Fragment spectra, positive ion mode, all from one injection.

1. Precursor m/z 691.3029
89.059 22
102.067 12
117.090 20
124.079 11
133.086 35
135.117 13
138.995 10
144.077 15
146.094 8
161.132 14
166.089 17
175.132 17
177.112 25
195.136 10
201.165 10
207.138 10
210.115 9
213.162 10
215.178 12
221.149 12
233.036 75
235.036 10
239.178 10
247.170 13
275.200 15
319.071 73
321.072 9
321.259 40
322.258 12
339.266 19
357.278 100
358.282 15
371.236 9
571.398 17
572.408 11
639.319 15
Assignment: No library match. No formula scored well. By mass alone: 161.132 C12H17+, 135.117 C10H15+, 89.059 C4H9O2+. Possible markers: 89.059 (polyethylene glycol unit). Retention 8.5 min.

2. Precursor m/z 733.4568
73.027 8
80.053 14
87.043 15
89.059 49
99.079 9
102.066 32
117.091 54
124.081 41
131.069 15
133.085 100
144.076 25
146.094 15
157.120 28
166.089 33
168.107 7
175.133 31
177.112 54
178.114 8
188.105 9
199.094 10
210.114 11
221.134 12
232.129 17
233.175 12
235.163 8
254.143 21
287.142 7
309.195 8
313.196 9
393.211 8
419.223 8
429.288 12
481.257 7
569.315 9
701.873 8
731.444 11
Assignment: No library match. No formula scored well. By mass alone: 89.059 C4H9O2+, 87.043 C4H7O2+, 73.027 C3H5O2+. Possible markers: 89.059 (polyethylene glycol unit). Retention 8.1 min.

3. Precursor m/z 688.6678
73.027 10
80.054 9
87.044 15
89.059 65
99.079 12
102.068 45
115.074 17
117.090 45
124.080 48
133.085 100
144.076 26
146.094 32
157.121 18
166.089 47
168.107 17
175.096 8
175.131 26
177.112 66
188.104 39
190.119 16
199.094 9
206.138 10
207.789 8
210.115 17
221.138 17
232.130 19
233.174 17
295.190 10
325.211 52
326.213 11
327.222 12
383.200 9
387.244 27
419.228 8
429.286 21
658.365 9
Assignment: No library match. No formula scored well. By mass alone: 89.059 C4H9O2+, 87.044 C4H7O2+, 73.027 C3H5O2+. Possible markers: 89.059 (polyethylene glycol unit). Retention 7.9 min.

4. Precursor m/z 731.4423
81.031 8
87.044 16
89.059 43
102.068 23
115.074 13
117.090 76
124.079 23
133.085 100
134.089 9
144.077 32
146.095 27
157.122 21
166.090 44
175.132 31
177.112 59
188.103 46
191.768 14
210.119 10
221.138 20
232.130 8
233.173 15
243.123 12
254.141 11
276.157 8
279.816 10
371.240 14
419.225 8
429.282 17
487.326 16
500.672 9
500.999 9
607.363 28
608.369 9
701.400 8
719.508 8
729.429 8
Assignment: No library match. No formula scored well. By mass alone: 89.059 C4H9O2+, 87.044 C4H7O2+. Possible markers: 89.059 (polyethylene glycol unit). Retention 8.4 min.

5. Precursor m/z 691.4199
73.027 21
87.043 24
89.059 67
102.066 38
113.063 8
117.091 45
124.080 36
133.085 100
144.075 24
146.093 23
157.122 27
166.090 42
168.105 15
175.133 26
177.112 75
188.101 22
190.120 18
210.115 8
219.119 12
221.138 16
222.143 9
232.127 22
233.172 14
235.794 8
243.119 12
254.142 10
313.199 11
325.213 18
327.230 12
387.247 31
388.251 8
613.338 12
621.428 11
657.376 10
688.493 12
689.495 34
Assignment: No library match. No formula scored well. By mass alone: 144.075 C5H10N3O2+, 89.059 C4H9O2+, 87.043 C4H7O2+, 73.027 C3H5O2+. Possible markers: 89.059 (polyethylene glycol unit). Retention 7.9 min.

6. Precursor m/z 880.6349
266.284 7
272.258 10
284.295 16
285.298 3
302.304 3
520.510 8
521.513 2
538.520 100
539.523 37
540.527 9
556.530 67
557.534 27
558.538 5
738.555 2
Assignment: Tentative composition C46H90NO14+. This ion alone may not settle the call. Retention 9.4 min.
Peak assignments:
  556.530 C34H70NO4+
  538.520 C34H68NO3+
  520.510 C34H66NO2+
  284.295 C18H38NO+
  272.258 C16H34NO2+
  266.284 C18H36N+

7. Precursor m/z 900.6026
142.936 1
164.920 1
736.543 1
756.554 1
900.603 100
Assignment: Ion formula C46H87NNaO14+; adduct and structure open. This ion alone may not settle the call. Retention 9.2 min.

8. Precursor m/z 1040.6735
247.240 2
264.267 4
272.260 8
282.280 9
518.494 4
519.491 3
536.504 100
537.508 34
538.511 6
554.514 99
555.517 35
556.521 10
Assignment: Tentative composition C52H98NO19+. Much of the strong signal is not assigned to this ion. Retention 8.7 min.

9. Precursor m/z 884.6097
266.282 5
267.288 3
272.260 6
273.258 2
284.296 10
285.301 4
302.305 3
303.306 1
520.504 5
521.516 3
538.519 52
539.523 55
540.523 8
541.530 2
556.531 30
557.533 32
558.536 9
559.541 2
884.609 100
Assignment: Tentatively the lipid Hex2Cer 34:1;O2 (C46H87NO13, [M+Na]+). This ion alone may not settle the call. Retention 9.3 min.
Peak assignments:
  884.609 C46H87NNaO13+ precursor
  556.531 C34H70NO4+
  538.519 C34H68NO3+
  302.305 C18H40NO2+
  284.296 C18H38NO+
  272.260 C16H34NO2+
  266.282 C18H36N+

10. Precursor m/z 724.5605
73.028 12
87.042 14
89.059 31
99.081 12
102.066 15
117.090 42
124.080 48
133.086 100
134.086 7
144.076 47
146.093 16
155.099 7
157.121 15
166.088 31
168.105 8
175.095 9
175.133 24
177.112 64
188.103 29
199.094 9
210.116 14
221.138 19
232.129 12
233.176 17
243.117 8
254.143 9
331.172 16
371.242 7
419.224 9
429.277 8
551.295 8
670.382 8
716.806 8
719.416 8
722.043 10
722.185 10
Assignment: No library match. No formula scored well. By mass alone: 99.081 C6H11O+, 89.059 C4H9O2+, 73.028 C3H5O2+. Possible markers: 89.059 (polyethylene glycol unit). Retention 8.0 min.

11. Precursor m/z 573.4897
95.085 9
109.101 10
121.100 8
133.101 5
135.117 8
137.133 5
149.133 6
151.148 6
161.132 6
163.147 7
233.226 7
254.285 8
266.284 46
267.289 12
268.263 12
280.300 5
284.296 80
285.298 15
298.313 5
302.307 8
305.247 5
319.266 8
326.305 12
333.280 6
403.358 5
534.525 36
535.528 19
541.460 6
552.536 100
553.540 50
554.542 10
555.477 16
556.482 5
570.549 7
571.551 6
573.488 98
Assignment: Tentative composition C35H66NaO4+. This ion alone may not settle the call. Much of the strong signal is not assigned to this ion. Retention 10.3 min.

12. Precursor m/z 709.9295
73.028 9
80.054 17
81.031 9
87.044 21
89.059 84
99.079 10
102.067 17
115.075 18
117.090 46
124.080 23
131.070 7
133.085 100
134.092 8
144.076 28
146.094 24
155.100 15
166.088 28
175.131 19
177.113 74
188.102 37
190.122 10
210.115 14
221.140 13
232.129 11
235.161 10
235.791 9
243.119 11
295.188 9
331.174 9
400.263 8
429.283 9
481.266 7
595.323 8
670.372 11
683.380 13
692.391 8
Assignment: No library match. No formula scored well. By mass alone: 89.059 C4H9O2+, 87.044 C4H7O2+, 73.028 C3H5O2+. Possible markers: 89.059 (polyethylene glycol unit). Retention 7.9 min.

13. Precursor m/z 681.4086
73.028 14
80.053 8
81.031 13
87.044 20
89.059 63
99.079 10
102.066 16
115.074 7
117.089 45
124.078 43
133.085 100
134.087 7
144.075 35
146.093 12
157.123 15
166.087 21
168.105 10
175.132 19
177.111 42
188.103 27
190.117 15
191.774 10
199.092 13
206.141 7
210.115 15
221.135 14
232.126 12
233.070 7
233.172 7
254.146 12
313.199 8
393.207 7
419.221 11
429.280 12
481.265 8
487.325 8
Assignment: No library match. No formula scored well. By mass alone: 157.123 C9H17O2+, 89.059 C4H9O2+, 87.044 C4H7O2+, 73.028 C3H5O2+. Possible markers: 89.059 (polyethylene glycol unit). Retention 8.0 min.

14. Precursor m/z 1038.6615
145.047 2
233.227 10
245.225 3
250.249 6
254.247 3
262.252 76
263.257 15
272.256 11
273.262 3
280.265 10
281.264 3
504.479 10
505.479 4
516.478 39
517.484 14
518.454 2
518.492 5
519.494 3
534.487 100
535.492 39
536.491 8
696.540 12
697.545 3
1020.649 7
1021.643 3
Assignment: Likely formula C52H95NO19 ([M+H]+, ion C52H96NO19+). Retention 8.6 min.
Peak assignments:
  1020.649 C52H94NO18+ (loss of H2O)
  696.540 C40H74NO8+
  518.492 C34H64NO2+
  516.478 C34H62NO2+
  504.479 C33H62NO2+
  272.256 C16H34NO2+
  262.252 C18H32N+
  233.227 C17H29+

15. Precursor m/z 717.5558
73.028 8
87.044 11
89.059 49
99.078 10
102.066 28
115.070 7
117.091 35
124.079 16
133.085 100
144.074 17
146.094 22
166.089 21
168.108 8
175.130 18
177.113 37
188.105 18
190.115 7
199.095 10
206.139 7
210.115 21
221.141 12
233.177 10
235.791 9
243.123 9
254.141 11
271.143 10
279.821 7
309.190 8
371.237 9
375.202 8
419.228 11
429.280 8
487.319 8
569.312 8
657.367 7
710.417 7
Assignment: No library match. No formula scored well. By mass alone: 89.059 C4H9O2+, 87.044 C4H7O2+, 73.028 C3H5O2+. Possible markers: 89.059 (polyethylene glycol unit). Retention 7.7 min.

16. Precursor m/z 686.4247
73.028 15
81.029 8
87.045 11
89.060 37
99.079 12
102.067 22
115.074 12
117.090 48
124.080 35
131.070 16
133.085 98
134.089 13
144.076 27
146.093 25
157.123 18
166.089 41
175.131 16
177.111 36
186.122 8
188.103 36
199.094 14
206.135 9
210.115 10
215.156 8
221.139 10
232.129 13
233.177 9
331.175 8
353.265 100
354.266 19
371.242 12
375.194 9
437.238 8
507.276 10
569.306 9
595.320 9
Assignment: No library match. No formula scored well. By mass alone: 89.060 C4H9O2+, 87.045 C4H7O2+, 73.028 C3H5O2+. Possible markers: 89.060 (polyethylene glycol unit). Retention 7.8 min.

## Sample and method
Sample origin: Homo sapiens
Instrument: maXis
Study design: Fecal samples from people with HIV who use opioids and methamphetamine were profiled by untargeted metabolomics. Each sample was run with and without a buffer, alongside blanks and standard mixes. The design mainly compares the two preparations.
Preparation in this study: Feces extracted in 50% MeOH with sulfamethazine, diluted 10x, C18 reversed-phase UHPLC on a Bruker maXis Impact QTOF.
Extract: 50% methanol
Clinical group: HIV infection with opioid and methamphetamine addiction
Treatment: no buffer
Method: C18 RP-UHPLC, Bruker maXis Impact
Material: feces
Project: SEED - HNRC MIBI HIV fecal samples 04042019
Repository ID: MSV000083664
